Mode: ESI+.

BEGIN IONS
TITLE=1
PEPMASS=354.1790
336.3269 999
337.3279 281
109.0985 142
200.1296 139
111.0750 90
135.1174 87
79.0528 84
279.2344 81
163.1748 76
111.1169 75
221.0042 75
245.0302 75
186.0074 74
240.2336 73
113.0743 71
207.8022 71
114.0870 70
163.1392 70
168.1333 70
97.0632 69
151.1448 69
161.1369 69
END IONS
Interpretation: By mass alone: 135.1174 C10H15+, 111.1169 C8H15+. Elutes at 413 s.

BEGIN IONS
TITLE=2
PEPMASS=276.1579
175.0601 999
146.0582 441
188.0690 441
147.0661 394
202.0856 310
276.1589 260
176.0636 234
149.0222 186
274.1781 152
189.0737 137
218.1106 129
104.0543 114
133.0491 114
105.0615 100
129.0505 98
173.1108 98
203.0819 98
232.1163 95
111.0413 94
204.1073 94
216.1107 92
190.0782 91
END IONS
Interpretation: Best ion formula, uncertain: C16H22NO3+. Elutes at 448 s.

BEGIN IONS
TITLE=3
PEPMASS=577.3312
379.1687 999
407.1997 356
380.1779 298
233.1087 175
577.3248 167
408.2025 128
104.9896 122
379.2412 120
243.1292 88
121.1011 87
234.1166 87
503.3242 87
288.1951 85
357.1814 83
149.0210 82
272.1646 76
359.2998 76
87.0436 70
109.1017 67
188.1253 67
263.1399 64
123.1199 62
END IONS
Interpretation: By mass alone: 121.1011 C9H13+, 109.1017 C8H13+, 87.0436 C4H7O2+. Elutes at 483 s.

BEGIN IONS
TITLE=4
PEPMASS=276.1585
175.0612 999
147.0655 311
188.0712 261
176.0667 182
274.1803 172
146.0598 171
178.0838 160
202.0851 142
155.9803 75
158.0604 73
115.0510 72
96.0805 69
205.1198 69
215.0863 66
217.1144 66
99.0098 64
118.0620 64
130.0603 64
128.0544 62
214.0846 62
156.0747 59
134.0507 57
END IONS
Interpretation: C16H22NO3+; most likely C16H21NO3 as [M+H]+. No structure assigned. Elutes at 515 s.
Peak assignments: 96.0805 = C6H10N+ loss of C10H12O3; 146.0598 = C9H8NO+ loss of C7H14O2; 158.0604 = C10H8NO+ loss of C6H14O2; 188.0712 = C11H10NO2+ loss of C5H12O; 202.0851 = C12H12NO2+ loss of C4H10O; 205.1198 = C13H17O2+ loss of C3H5NO; 214.0846 = C13H12NO2+ loss of C3H10O

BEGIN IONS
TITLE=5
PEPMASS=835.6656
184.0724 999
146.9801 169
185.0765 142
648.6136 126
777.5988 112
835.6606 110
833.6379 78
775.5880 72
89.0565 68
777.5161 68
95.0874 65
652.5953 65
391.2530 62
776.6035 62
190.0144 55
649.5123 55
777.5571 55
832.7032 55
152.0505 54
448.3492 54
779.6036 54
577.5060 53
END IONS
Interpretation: Best ion formula, uncertain: C49H92N2O6P+. Class: Sphingolipids. Elutes at 537 s.
Peak assignments: 184.0724 = C5H15NO4P+; 779.6036 = C45H84N2O6P+ loss of C4H8; 835.6606 = C49H92N2O6P+ precursor

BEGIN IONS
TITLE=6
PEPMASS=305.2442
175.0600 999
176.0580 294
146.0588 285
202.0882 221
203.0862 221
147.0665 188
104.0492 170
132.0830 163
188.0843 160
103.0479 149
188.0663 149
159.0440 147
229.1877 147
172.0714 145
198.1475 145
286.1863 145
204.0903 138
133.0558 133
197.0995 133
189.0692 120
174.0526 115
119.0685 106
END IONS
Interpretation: By mass alone: 119.0685 C5H11O3+, 104.0492 C7H6N+. Elutes at 540 s.

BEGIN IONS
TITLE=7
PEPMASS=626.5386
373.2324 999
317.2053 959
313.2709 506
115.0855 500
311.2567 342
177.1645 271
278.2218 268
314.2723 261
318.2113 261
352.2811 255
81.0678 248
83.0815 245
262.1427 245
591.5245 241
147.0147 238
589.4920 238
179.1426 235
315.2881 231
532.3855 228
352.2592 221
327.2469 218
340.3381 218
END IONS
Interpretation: By mass alone: 115.0855 C5H11N2O+. Elutes at 676 s.

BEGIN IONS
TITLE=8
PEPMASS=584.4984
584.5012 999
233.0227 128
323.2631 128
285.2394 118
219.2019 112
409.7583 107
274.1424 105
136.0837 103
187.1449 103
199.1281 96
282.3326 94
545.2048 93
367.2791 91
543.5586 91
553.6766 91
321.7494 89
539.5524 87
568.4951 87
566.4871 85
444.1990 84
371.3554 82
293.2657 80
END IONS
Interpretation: Best ion formula, uncertain: C36H67NNaO3+. Another ion of the same compound would help confirm this. Elutes at 693 s.

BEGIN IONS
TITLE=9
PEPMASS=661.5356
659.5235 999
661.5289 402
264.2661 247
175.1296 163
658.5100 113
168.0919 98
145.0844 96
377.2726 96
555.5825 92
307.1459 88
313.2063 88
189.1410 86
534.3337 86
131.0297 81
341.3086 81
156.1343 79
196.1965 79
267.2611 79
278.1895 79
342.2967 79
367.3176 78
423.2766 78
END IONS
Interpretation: Best ion formula, uncertain: C36H73N2O8+. Elutes at 765 s.

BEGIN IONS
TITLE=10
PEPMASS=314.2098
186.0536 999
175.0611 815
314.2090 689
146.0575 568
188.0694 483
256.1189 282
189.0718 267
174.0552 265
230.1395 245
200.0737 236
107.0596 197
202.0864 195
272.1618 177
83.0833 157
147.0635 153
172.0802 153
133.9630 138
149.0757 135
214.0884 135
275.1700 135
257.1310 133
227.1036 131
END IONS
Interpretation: Best ion formula, uncertain: C20H28NO2+. Elutes at 766 s.

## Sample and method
Organism listed for the study: Homo sapiens
Acquired on: maXis
Study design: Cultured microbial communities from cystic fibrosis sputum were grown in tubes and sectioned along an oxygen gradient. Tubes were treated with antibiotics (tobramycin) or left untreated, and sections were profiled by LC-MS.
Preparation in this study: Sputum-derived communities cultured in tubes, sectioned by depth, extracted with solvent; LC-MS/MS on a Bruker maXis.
Material: sputum culture section
Treatment: untreated
Title: 3D WinCF Tubes
MassIVE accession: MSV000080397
